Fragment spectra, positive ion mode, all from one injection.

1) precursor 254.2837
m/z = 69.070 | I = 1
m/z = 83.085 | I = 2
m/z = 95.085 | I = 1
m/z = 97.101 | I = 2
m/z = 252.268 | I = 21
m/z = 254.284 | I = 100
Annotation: Composition C17H36N+; not identified further. Retention time: 549 s.

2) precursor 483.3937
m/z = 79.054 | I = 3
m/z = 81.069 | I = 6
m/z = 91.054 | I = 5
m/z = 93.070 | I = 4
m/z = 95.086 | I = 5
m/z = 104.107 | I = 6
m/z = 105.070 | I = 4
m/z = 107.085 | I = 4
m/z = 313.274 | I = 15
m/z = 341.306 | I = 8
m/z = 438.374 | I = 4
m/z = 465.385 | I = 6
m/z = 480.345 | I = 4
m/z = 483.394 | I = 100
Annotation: Formula candidates: C31H51N2O2+ (83% of fragment height). The first would be C31H50N2O2 as [M+H]+. If C31H51N2O2+: main product ions: 465.385 C31H49N2O+, 438.374 C30H48NO+, 107.085 C8H11+, 105.070 C8H9+, 104.107 C5H14NO+, 95.086 C7H11+, 93.070 C7H9+, 91.054 C7H7+, 81.069 C6H9+, 79.054 C6H7+. Neutral losses: H2O to 465.385, CH3NO to 438.374. Retention time: 585 s.

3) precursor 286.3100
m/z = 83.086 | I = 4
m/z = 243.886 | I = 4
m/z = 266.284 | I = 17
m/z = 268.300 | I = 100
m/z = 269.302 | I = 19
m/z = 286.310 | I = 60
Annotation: Tentatively 1-aminooctadecan-4-ol, CCCCCCCCCCCCCCC(O)CCCN or a related isomer (C18H39NO, [M+H]+). (p = 0.53). Retention time: 586 s.
Fragment ions: 268.300 = C18H38N+ (H2O lost); 286.310 = C18H40NO+ (precursor)

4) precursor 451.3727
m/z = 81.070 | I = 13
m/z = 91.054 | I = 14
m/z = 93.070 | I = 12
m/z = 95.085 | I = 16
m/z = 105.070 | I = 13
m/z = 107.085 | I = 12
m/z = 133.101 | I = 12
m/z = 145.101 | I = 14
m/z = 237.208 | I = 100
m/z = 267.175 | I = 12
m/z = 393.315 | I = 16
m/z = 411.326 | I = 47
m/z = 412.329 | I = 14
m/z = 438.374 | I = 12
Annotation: By mass alone: 145.101 C11H13+, 133.101 C10H13+, 107.085 C8H11+, 105.070 C8H9+, 95.085 C7H11+, 93.070 C7H9+, 91.054 C7H7+, 81.070 C6H9+. Retention time: 677 s.

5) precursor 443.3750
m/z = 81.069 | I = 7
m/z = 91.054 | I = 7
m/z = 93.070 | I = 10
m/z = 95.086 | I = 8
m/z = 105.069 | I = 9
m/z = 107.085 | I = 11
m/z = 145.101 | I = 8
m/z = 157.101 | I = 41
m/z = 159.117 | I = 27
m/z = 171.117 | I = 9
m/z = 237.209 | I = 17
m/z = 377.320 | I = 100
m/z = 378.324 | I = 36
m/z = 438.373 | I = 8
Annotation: By mass alone: 171.117 C13H15+, 159.117 C12H15+, 157.101 C12H13+, 145.101 C11H13+, 107.085 C8H11+, 95.086 C7H11+, 93.070 C7H9+, 91.054 C7H7+, 81.069 C6H9+. Retention time: 723 s.

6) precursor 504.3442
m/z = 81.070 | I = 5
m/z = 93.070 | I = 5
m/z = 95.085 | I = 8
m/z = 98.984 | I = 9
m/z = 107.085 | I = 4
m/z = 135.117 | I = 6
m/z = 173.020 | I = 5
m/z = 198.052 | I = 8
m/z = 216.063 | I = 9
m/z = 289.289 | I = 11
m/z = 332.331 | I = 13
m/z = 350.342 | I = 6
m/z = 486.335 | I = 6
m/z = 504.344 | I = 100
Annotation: Tentatively the lipid LPE O-21:3 (C26H50NO6P, [M+H]+). (p = 0.78). Retention time: 736 s.
Fragment ions: 81.070 = C6H9+; 93.070 = C7H9+; 95.085 = C7H11+; 98.984 = H4O4P+; 107.085 = C8H11+; 135.117 = C10H15+; 173.020 = C3H10O6P+; 198.052 = C5H13NO5P+; 216.063 = C5H15NO6P+; 289.289 = C21H37+; 332.331 = C23H42N+; 350.342 = C23H44NO+; 486.335 = C26H49NO5P+ (H2O lost); 504.344 = C26H51NO6P+ (precursor)

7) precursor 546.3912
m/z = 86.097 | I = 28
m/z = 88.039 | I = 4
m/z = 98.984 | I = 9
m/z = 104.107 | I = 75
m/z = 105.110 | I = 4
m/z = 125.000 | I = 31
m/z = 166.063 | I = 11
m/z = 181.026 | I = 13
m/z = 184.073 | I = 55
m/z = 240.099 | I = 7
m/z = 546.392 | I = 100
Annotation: Tentatively the lipid LPC O-21:3 (C29H56NO6P, [M+H]+). (p = 0.54). Retention time: 742 s.
Fragment ions: 86.097 = C5H12N+; 88.039 = C3H6NO2+; 98.984 = H4O4P+; 104.107 = C5H14NO+; 125.000 = C2H6O4P+; 166.063 = C5H13NO3P+; 181.026 = C5H10O5P+; 184.073 = C5H15NO4P+; 240.099 = C8H19NO5P+; 546.392 = C29H57NO6P+ (precursor)

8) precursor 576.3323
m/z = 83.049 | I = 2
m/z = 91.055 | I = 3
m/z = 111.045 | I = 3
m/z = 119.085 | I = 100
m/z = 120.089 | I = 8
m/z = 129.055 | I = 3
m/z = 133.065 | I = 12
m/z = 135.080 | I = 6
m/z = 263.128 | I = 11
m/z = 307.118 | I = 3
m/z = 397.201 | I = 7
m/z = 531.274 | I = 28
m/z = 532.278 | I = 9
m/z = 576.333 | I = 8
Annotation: Neutral losses: C2H7N to 531.274. By mass alone: 119.085 C9H11+. Retention time: 885 s.

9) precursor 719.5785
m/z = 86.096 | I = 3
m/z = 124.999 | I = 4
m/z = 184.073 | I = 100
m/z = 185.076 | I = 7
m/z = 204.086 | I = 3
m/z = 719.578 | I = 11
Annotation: Likely the lipid PC O-32:1 (C40H80NO7P, [M+H]+). What was isolated is the M+1 isotope of that ion. (p = 0.84). Retention time: 889 s.

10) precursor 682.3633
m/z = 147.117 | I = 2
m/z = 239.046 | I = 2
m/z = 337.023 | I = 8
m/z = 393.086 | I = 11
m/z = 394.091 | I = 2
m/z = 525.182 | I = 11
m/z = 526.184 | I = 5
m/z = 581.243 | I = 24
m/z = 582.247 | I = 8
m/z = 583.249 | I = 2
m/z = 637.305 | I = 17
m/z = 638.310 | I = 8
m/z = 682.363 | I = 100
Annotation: Neutral losses: C2H7N to 637.305. By mass alone: 147.117 C11H15+. Retention time: 900 s.

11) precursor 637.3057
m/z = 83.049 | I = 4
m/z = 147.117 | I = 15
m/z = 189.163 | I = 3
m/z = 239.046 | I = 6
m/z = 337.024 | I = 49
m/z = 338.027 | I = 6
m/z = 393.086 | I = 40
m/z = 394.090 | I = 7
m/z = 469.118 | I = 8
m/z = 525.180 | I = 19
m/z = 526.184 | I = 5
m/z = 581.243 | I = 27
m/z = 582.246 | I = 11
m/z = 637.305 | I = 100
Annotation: Tentative composition C33H51O8P2+. (p = 0.58). Retention time: 901 s.
Fragment ions: 83.049 = C5H7O+; 147.117 = C11H15+; 189.163 = C14H21+; 239.046 = C11H12O4P+; 393.086 = C15H23O8P2+; 469.118 = C21H27O8P2+; 525.180 = C25H35O8P2+; 581.243 = C29H43O8P2+ (C4H8 lost); 637.305 = C33H51O8P2+ (precursor)

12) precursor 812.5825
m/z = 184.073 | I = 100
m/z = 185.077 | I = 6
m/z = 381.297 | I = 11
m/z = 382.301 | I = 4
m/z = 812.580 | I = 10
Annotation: C45H83NO9P+; most likely C45H82NO9P as [M+H]+. No structure assigned. (p = 0.81). Retention time: 942 s.
Fragment ions: 184.073 = C5H15NO4P+; 381.297 = C23H41O4+; 812.580 = C45H83NO9P+ (precursor)

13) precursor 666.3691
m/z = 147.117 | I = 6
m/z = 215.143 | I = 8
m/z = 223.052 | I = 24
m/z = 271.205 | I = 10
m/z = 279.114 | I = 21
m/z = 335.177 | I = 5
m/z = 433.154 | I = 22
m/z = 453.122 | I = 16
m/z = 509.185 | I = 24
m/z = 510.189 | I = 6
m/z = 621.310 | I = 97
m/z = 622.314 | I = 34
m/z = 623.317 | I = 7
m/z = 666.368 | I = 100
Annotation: Neutral losses: C2H7N to 621.310. By mass alone: 147.117 C11H15+. Retention time: 1022 s.

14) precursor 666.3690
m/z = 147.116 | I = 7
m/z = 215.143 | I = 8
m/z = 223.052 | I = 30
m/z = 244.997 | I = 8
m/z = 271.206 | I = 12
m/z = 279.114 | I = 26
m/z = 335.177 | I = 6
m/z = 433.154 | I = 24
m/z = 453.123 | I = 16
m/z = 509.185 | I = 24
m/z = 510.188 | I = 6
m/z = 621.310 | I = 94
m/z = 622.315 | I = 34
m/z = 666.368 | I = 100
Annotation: Neutral losses: C2H7N to 621.310. By mass alone: 147.116 C11H15+. Retention time: 1054 s.

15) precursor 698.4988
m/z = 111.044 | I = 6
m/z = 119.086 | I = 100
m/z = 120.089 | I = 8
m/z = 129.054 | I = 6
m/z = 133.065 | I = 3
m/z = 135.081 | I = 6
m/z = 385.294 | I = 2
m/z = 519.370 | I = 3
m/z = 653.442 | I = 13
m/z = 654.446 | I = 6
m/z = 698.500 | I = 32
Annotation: Formula candidates: C42H68NO7+ (91% of fragment height). Neutral losses: C2H7N to 653.442. By mass alone: 119.086 C9H11+. Retention time: 1089 s.

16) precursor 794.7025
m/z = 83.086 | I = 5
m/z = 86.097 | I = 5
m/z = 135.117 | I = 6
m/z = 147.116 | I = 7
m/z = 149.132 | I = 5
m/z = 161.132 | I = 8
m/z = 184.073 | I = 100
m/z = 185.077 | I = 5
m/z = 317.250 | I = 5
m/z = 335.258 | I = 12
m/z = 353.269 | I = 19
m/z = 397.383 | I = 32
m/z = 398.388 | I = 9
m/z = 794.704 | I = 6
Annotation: By mass alone: 135.117 C10H15+, 86.097 C5H12N+, 83.086 C6H11+. Retention time: 1102 s.

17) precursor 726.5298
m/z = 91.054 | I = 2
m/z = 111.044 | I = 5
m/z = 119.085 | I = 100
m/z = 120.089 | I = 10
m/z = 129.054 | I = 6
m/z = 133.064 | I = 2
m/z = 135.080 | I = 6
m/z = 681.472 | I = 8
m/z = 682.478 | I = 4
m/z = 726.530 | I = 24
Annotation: Formula candidates: C44H72NO7+ (92% of fragment height). The first would be C44H71NO7 as [M+H]+. If C44H72NO7+: peaks explained: 681.472 C42H65O7+, 135.080 C9H11O+, 129.054 C6H9O3+, 119.085 C9H11+, 111.044 C6H7O2+. Retention time: 1121 s.

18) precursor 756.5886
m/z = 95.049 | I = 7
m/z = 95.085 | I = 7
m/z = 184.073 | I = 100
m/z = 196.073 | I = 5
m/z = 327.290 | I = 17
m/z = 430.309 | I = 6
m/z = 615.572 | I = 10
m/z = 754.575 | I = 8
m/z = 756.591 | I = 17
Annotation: Tentative composition C43H83NO7P+. (p = 0.85). Retention time: 1297 s.
Fragment ions: 95.049 = C6H7O+; 95.085 = C7H11+; 184.073 = C5H15NO4P+; 196.073 = C6H15NO4P+; 327.290 = C20H39O3+; 430.309 = C23H45NO4P+; 615.572 = C41H75O3+; 756.591 = C43H83NO7P+ (precursor)

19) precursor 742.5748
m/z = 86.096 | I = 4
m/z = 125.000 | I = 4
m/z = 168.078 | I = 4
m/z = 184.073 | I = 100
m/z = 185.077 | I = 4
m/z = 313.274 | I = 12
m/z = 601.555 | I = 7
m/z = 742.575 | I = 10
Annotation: Tentative composition C42H81NO7P+. (p = 0.88). Retention time: 1299 s.
Fragment ions: 86.096 = C5H12N+; 125.000 = C2H6O4P+; 168.078 = C5H15NO3P+; 184.073 = C5H15NO4P+; 313.274 = C19H37O3+; 601.555 = C40H73O3+; 742.575 = C42H81NO7P+ (precursor)

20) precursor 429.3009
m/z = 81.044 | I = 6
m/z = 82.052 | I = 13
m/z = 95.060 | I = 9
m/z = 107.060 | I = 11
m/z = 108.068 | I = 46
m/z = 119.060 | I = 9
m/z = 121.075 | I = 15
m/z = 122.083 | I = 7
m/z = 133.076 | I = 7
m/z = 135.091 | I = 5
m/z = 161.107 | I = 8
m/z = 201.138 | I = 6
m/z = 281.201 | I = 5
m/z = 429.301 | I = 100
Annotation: Formula candidates: C28H37N4+ (92% of fragment height). By mass alone: 161.107 C10H13N2+, 95.060 C5H7N2+. Retention time: 1300 s.

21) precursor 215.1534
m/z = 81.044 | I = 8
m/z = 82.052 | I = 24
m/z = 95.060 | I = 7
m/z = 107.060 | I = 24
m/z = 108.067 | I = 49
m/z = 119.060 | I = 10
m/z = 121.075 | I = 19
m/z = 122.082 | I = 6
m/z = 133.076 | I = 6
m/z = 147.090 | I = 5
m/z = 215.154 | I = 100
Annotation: C14H19N2+; most likely C14H18N2 as [M+H]+. No structure assigned. (p = 0.73). Retention time: 1300 s.
Fragment ions: 81.044 = C4H5N2+; 95.060 = C5H7N2+; 107.060 = C6H7N2+; 119.060 = C7H7N2+ (C7H12 lost); 121.075 = C7H9N2+ (C7H10 lost); 133.076 = C8H9N2+ (C6H10 lost); 215.154 = C14H19N2+ (precursor)

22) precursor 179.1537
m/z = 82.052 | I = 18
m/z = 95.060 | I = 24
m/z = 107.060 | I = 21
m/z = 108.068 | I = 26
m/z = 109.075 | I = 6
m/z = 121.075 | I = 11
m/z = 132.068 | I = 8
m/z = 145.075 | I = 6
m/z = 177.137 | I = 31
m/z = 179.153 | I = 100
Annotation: C11H19N2+; most likely C11H18N2 as [M+H]+. No structure assigned. (p = 0.86). Retention time: 1300 s.
Fragment ions: 95.060 = C5H7N2+ (C6H12 lost); 107.060 = C6H7N2+ (C5H12 lost); 109.075 = C6H9N2+ (C5H10 lost); 121.075 = C7H9N2+ (C4H10 lost); 179.153 = C11H19N2+ (precursor)

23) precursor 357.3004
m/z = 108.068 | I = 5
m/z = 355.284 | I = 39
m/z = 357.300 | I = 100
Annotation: Composition C22H37N4+; not identified further. This scan alone may not settle the call. Retention time: 1301 s.

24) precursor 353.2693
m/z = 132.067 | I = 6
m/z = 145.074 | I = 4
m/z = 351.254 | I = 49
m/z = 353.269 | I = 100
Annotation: C22H33N4+; most likely C22H32N4 as [M+H]+. No structure assigned. Retention time: 1301 s.

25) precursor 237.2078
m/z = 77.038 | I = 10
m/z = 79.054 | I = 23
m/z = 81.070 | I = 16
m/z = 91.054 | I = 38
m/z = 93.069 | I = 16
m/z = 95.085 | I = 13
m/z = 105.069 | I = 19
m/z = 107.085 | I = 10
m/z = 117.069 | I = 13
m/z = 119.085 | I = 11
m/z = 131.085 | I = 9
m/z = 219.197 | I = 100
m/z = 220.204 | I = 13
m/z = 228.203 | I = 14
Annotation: Neutral losses: H2O to 219.197. Retention time: 1302 s.

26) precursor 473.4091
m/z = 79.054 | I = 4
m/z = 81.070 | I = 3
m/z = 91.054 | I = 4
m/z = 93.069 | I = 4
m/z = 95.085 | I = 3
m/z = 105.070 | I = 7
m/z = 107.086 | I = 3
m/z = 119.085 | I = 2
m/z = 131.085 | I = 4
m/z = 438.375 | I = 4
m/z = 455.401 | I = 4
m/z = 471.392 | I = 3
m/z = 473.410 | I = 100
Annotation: Tentatively Leucettamol A, CC(N)C(O)CC=CCC=CCC=CCC=CCC=CCC=CCCCCCCC(O)C(C)N or a related isomer (C30H52N2O2, [M+H]+). (p = 0.52). Retention time: 1304 s.
Ranked candidates for C30H52N2O2 [M+H]+: Leucettamol A, CC(N)C(O)CC=CCC=CCC=CCC=CCC=CCC=CCCCCCCC(O)C(C)N (0.52); none of these (0.48)
Fragment ions: 79.054 = C6H7+; 81.070 = C6H9+; 91.054 = C7H7+; 93.069 = C7H9+; 95.085 = C7H11+; 105.070 = C8H9+; 107.086 = C8H11+; 119.085 = C9H11+; 131.085 = C10H11+; 438.375 = C30H48NO+ (H2O + NH3 lost); 455.401 = C30H51N2O+ (H2O lost); 473.410 = C30H53N2O2+ (precursor)

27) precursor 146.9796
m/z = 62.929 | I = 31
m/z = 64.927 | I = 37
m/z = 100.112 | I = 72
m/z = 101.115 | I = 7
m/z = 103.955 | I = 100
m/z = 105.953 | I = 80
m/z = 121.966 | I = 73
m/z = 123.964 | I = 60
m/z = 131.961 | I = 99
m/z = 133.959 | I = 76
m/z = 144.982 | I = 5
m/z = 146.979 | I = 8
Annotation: Reads as inorganic or metal-containing ion. (p = 0.80). Retention time: 1304 s.

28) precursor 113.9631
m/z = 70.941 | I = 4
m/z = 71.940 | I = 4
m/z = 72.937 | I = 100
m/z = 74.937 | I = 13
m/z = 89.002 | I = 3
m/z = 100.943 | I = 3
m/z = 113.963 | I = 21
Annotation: Reads as inorganic or metal-containing ion. (p = 0.80). Retention time: 1319 s.

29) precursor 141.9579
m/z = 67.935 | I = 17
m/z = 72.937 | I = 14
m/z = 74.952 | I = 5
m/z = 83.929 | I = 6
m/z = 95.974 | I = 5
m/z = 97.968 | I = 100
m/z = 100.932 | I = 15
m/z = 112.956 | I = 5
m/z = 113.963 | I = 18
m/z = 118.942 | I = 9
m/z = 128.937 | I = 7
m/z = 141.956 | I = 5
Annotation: Reads as inorganic or metal-containing ion. This scan alone may not settle the call. (p = 0.77). Retention time: 1382 s.

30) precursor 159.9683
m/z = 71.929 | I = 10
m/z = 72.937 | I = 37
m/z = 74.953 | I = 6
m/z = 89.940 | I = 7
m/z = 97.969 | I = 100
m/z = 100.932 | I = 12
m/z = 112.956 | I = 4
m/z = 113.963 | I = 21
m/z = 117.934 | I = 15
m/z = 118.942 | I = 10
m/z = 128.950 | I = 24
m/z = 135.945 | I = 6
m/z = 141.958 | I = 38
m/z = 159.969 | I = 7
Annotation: Reads as inorganic or metal-containing ion. (p = 0.80). Retention time: 1399 s.

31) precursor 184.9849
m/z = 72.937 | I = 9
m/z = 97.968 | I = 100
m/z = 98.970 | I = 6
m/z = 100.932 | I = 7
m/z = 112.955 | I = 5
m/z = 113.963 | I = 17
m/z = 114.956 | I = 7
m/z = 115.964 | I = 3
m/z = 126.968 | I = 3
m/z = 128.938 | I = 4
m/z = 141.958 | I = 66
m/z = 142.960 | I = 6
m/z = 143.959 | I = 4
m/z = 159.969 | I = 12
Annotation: Reads as inorganic or metal-containing ion. (p = 0.80). Retention time: 1401 s.

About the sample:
Sample origin: Leucetta (sponge)
Study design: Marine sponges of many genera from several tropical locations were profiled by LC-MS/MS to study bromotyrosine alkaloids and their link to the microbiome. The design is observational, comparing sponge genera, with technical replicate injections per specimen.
Run details: setting: Solomon Islands; material: frozen sponge tissue; extract: dichloromethane-methanol (1:1); method: C18 reversed phase, positive ESI, Bruker ImpactII Qq-TOF
Project: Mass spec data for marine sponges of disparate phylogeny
